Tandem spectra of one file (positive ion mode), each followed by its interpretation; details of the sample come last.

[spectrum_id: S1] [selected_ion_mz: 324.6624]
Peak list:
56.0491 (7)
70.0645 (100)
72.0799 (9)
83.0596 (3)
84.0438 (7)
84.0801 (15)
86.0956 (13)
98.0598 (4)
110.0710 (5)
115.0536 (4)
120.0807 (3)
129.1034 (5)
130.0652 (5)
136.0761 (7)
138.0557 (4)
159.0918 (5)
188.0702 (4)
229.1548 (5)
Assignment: By mass alone: 110.0710 C5H8N3+, 86.0956 C5H12N+, 84.0801 C5H10N+, 84.0438 C4H6NO+, 72.0799 C4H10N+, 70.0645 C4H8N+, 56.0491 C3H6N+. Eluted at 6.9 min.

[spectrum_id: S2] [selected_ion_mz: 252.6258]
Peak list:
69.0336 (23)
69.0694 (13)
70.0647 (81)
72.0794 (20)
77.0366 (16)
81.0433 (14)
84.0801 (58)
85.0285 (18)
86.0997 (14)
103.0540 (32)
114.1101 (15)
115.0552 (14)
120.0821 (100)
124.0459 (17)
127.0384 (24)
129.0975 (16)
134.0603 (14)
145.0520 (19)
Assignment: Unknown. Eluted at 7.2 min.

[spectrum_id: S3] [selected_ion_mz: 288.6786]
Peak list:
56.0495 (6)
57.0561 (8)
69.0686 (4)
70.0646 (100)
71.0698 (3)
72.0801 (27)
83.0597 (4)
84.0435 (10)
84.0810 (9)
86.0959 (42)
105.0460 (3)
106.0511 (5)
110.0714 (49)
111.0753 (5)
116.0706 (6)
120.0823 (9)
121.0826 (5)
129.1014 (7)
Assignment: By mass alone: 86.0959 C5H12N+, 84.0810 C5H10N+, 72.0801 C4H10N+, 70.0646 C4H8N+, 56.0495 C3H6N+. Eluted at 7.2 min.

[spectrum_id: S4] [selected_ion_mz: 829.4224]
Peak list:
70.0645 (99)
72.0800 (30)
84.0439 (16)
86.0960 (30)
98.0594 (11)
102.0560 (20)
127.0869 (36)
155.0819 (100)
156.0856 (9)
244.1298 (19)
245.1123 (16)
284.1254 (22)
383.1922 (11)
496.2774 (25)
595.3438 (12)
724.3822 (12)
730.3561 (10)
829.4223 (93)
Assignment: By mass alone: 127.0869 C6H11N2O+, 102.0560 C4H8NO2+, 86.0960 C5H12N+, 84.0439 C4H6NO+, 72.0800 C4H10N+, 70.0645 C4H8N+. Eluted at 7.5 min.

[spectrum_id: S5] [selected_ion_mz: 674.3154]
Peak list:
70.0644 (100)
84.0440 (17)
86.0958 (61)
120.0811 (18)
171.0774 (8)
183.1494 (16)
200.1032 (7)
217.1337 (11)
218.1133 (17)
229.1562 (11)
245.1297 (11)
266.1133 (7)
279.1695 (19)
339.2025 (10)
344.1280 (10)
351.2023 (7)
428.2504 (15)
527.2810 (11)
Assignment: By mass alone: 120.0811 C8H10N+, 86.0958 C5H12N+, 84.0440 C4H6NO+, 70.0644 C4H8N+. Eluted at 7.8 min.

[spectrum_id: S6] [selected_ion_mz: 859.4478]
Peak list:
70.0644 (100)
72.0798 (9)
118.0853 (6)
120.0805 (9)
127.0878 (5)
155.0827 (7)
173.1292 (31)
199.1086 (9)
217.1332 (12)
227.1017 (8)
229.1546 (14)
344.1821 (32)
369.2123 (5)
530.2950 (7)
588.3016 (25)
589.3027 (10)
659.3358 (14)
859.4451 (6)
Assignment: By mass alone: 120.0805 C8H10N+, 70.0644 C4H8N+. Eluted at 9.3 min.

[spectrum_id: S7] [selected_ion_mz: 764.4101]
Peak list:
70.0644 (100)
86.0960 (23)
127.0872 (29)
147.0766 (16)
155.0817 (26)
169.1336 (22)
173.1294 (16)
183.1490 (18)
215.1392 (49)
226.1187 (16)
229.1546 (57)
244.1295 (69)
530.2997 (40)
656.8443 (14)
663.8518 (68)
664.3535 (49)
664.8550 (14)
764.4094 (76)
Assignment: By mass alone: 147.0766 C5H11N2O3+, 127.0872 C6H11N2O+, 86.0960 C5H12N+, 70.0644 C4H8N+. Eluted at 9.3 min.

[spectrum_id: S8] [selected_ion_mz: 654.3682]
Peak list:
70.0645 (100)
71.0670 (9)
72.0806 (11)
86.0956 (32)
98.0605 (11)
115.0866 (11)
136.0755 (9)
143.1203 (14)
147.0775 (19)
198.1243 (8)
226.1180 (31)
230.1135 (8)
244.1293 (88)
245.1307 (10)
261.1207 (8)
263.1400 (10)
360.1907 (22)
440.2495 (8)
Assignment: By mass alone: 115.0866 C5H11N2O+, 98.0605 C5H8NO+, 86.0956 C5H12N+, 72.0806 C4H10N+, 70.0645 C4H8N+. Eluted at 9.5 min.

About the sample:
Organism or sample type: Pseudomonas aeruginosa
Mass spectrometer: timsTOF Pro
Study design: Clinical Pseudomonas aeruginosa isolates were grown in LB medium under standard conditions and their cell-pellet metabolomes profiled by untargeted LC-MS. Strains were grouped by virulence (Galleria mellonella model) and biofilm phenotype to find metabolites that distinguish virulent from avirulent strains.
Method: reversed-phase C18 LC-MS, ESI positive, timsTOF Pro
Extract: methanol
Strain: isolate MHH17767
Material: bacterial cell pellet
Medium: LB medium
Time: grown to OD600 about 2
Data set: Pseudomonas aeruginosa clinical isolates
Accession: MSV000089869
